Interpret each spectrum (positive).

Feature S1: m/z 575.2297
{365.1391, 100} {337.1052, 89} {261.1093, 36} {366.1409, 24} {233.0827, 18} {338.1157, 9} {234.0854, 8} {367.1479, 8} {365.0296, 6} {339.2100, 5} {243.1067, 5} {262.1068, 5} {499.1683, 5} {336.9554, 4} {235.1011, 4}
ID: Likely formula C31H36O9 ([M+Na]+, ion C31H36NaO9+). A better scan would help confirm this. Elutes at 3.9 min.
Peak assignments: m/z 499.1683 C28H28NaO7+ (loss of C3H8O2); m/z 367.1479 C20H24NaO5+; m/z 261.1093 C13H18NaO4+; m/z 243.1067 C8H19O8+; m/z 233.0827 C13H13O4+

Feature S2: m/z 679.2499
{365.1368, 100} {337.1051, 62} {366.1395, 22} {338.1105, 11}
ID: Formula candidates: C40H39O10+ 0.31. Elutes at 2.5 min.

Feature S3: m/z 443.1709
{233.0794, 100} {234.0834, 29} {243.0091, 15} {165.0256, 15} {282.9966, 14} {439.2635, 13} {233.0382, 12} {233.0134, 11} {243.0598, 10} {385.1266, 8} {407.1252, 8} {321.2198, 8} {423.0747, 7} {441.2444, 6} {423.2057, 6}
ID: Composition C22H28NaO8+; not identified further. A better scan would help confirm this. Elutes at 3.9 min.

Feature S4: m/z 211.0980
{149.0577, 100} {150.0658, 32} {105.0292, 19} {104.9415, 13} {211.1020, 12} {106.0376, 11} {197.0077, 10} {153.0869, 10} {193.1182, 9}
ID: Ion formula probably C11H15O4+. A better scan would help confirm this. Much of the strong signal is not assigned to this ion. Elutes at 2.7 min.

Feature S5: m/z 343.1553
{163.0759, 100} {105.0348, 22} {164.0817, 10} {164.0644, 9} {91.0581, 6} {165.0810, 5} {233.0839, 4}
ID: Likely Di(propylene glycol) dibenzoate, CC(COCC(C)OC(=O)c1ccccc1)OC(=O)c1ccccc1 (C20H22O5, [M+H]+). A better scan would help confirm this. Elutes at 2.4 min.
Peak assignments: m/z 163.0759 C10H11O2+ (piece *CC(C)OC(=O)c1ccccc1); m/z 105.0348 C7H5O+ benzoyl
Structure candidates for C20H22O5 [M+H]+, most likely first: Di(propylene glycol) dibenzoate, CC(COCC(C)OC(=O)c1ccccc1)OC(=O)c1ccccc1, p=0.75; 2-(2-benzoyloxypropoxy)propyl benzoate, CC(COC(=O)c1ccccc1)OCC(C)OC(=O)c1ccccc1, p=0.07; not listed, p=0.18

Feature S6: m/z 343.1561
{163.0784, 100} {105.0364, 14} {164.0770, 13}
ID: Composition C20H23O5+; not identified further. A better scan would help confirm this. Much of the strong signal is not assigned to this ion. Elutes at 3.5 min.

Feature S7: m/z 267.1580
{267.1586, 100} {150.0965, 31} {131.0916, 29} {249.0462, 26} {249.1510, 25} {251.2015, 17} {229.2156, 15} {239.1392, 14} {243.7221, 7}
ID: Ion formula probably C15H23O4+. A better scan would help confirm this. Much of the strong signal is not assigned to this ion. Elutes at 3.2 min.

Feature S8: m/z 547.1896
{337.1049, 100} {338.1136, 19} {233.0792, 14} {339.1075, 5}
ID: Formula candidates: C26H31N2O11+ 0.14. Elutes at 3.1 min.

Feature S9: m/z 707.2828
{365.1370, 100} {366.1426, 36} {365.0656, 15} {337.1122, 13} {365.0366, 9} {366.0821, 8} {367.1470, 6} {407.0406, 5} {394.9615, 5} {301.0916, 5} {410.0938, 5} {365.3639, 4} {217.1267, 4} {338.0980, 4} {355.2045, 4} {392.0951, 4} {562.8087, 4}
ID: Ion formula probably C40H44NaO10+. Another ion of the same compound would help confirm this. Elutes at 4.0 min.

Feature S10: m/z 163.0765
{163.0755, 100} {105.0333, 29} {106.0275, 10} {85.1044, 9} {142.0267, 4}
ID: Likely formula C10H10O2 ([M+H]+, ion C10H11O2+). A better scan would help confirm this. Elutes at 3.7 min.
Peak assignments: m/z 163.0755 C10H11O2+ (precursor); m/z 105.0333 C7H5O+ (loss of C3H6O)
Structure candidates for C10H10O2 [M+H]+, most likely first: Allyl benzoate, C=CCOC(=O)c1ccccc1, p=0.28; Benzoylacetone, CC(=O)CC(=O)c1ccccc1, p=0.08; 1-(7-methoxycyclohepta-1,3,4,6-tetraen-1-yl)ethanone, COC1=CC=C=CC=C1C(C)=O, p=0.05; not listed, p=0.59

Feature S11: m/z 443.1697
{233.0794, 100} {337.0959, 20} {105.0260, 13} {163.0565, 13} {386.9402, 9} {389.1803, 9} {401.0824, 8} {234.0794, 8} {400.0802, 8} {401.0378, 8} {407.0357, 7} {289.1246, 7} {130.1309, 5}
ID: Ion formula probably C22H28NaO8+. A better scan would help confirm this. Elutes at 2.7 min.

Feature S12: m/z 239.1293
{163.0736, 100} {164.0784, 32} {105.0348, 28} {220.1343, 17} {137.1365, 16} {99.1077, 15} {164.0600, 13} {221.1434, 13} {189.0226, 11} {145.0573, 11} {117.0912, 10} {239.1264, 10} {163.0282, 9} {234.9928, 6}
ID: Likely formula C13H18O4 ([M+H]+, ion C13H19O4+). Class: Benzene and substituted derivatives. A better scan would help confirm this. Elutes at 3.7 min.
Peak assignments: m/z 239.1264 C13H19O4+ (precursor); m/z 163.0736 C10H11O2+ (loss of C3H8O2); m/z 117.0912 C6H13O2+; m/z 105.0348 C7H5O+
Structure candidates for C13H18O4 [M+H]+, most likely first: 1-(2-hydroxypropoxy)propan-2-yl benzoate, CC(O)COCC(C)OC(=O)c1ccccc1, p=0.30; 3-(3-hydroxypropoxy)propyl benzoate, O=C(OCCCOCCCO)c1ccccc1, p=0.11; 2-(2-hydroxypropoxy)propyl benzoate, CC(O)COC(C)COC(=O)c1ccccc1, p=0.05; 1-(1-hydroxypropan-2-yloxy)propan-2-yl benzoate, CC(CO)OCC(C)OC(=O)c1ccccc1, p=0.05; 2-(1-hydroxypropan-2-yloxy)propyl benzoate, CC(CO)OC(C)COC(=O)c1ccccc1, p=0.03; not listed, p=0.46

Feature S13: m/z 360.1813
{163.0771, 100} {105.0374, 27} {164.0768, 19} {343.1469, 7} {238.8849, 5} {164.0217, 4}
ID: [M+NH4]+ of C20H22O5; probably Di(propylene glycol) dibenzoate, CC(COCC(C)OC(=O)c1ccccc1)OC(=O)c1ccccc1 or a near isomer. Class: Benzene and substituted derivatives. A better scan would help confirm this. Elutes at 2.6 min.
Peak assignments: m/z 163.0771 C10H11O2+
Structure candidates for C20H22O5 [M+NH4]+, most likely first: Di(propylene glycol) dibenzoate, CC(COCC(C)OC(=O)c1ccccc1)OC(=O)c1ccccc1, p=0.46; 2-(2-benzoyloxypropoxy)propyl benzoate, CC(COC(=O)c1ccccc1)OCC(C)OC(=O)c1ccccc1, p=0.19; 2-(1-benzoyloxypropan-2-yloxy)propyl benzoate, CC(COC(=O)c1ccccc1)OC(C)COC(=O)c1ccccc1, p=0.09; 3-(3-benzoyloxypropoxy)propyl benzoate, O=C(OCCCOCCCOC(=O)c1ccccc1)c1ccccc1, p=0.08; not listed, p=0.18

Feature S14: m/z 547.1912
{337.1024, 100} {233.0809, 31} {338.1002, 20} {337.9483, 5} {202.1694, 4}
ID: Formula candidates: C26H31N2O11+ 0.09. Elutes at 2.5 min.

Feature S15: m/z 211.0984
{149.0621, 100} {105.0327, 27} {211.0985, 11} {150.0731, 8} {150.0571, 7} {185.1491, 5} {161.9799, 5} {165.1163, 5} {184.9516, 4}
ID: Composition C11H15O4+; not identified further. A better scan would help confirm this. Much of the strong signal is not assigned to this ion. Elutes at 3.8 min.

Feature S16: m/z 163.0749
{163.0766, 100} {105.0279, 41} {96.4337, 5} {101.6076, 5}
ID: Composition C10H11O2+; not identified further. A better scan would help confirm this. Elutes at 3.1 min.

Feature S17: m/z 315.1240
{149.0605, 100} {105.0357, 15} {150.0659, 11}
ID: Likely Diethylene glycol dibenzoate, O=C(OCCOCCOC(=O)c1ccccc1)c1ccccc1 (C18H18O5, [M+H]+). Elutes at 2.9 min.
Peak assignments: m/z 149.0605 C9H9O2+ (piece *CCOC(=O)c1ccccc1)
Structure candidates for C18H18O5 [M+H]+, most likely first: Diethylene glycol dibenzoate, O=C(OCCOCCOC(=O)c1ccccc1)c1ccccc1, p=0.89; not listed, p=0.11

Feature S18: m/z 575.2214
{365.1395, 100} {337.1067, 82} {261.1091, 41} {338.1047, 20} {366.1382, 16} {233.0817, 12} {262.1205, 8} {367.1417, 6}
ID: Likely formula C31H36O9 ([M+Na]+, ion C31H36NaO9+). Elutes at 3.9 min.
Peak assignments: m/z 261.1091 C13H18NaO4+; m/z 233.0817 C13H13O4+

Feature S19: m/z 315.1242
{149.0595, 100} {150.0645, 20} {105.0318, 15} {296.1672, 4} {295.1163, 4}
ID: Likely Diethylene glycol dibenzoate, O=C(OCCOCCOC(=O)c1ccccc1)c1ccccc1 (C18H18O5, [M+H]+). A better scan would help confirm this. Elutes at 2.4 min.
Peak assignments: m/z 149.0595 C9H9O2+ (piece *CCOC(=O)c1ccccc1); m/z 105.0318 C7H5O+ benzoyl
Structure candidates for C18H18O5 [M+H]+, most likely first: Diethylene glycol dibenzoate, O=C(OCCOCCOC(=O)c1ccccc1)c1ccccc1, p=0.86; not listed, p=0.14

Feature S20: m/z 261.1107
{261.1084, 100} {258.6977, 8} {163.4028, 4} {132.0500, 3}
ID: Ion formula probably C13H18NaO4+. Another ion of the same compound would help confirm this. Elutes at 2.7 min.

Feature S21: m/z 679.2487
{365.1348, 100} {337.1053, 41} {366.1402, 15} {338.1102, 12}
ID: Ion formula probably C35H35N8O5S+. A better scan would help confirm this. Elutes at 3.6 min.
Structure candidates for C35H34N8O5S [M+H]+, most likely first: [C-]#[N+]C(=Cc1cc2c(s1)-c1ccc(N(C)CCOC(=O)NCc3ccc(COc4nc(N)nc5nc[nH]c45)cc3)cc1C2(C)C)C(=O)OC, p=0.18; COC(=O)C(C#N)=Cc1cc2c(s1)-c1ccc(N(C)CCOC(=O)NCc3ccc(COc4nc(N)nc5nc[nH]c45)cc3)cc1C2(C)C, p=0.10; not listed, p=0.72

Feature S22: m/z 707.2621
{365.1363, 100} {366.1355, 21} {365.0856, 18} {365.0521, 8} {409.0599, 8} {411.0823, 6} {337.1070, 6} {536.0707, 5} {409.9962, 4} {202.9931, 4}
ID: Not annotated. Elutes at 2.6 min.

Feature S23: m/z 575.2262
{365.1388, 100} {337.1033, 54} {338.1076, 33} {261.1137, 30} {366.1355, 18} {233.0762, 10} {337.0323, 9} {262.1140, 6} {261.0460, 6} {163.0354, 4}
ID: Likely formula C31H36O9 ([M+Na]+, ion C31H36NaO9+). Elutes at 2.8 min.
Peak assignments: m/z 337.1033 C18H18NaO5+; m/z 261.1137 C15H17O4+; m/z 233.0762 C11H14NaO4+; m/z 163.0354 C7H8NaO3+

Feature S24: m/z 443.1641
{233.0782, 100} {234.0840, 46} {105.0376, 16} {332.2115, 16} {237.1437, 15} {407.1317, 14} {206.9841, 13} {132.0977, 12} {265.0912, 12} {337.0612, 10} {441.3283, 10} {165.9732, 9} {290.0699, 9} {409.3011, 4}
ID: Ion formula probably C22H28NaO8+. A better scan would help confirm this. Elutes at 3.3 min.
Peak assignments: m/z 237.1437 C12H22NaO3+; m/z 233.0782 C11H14NaO4+

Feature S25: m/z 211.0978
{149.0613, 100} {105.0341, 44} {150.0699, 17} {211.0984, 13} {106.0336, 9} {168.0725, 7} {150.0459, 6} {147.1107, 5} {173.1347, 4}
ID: Likely 2-(2-Hydroxyethoxy)ethyl benzoate, O=C(OCCOCCO)c1ccccc1 (C11H14O4, [M+H]+). Class: Benzene and substituted derivatives. A better scan would help confirm this. Elutes at 3.2 min.
Peak assignments: m/z 211.0984 C11H15O4+ (precursor); m/z 149.0613 C9H9O2+ (piece *CCOC(=O)c1ccccc1); m/z 105.0341 C7H5O+ benzoyl
Structure candidates for C11H14O4 [M+H]+, most likely first: 2-(2-Hydroxyethoxy)ethyl benzoate, O=C(OCCOCCO)c1ccccc1, p=0.76; not listed, p=0.24

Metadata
Instrument: maXis
This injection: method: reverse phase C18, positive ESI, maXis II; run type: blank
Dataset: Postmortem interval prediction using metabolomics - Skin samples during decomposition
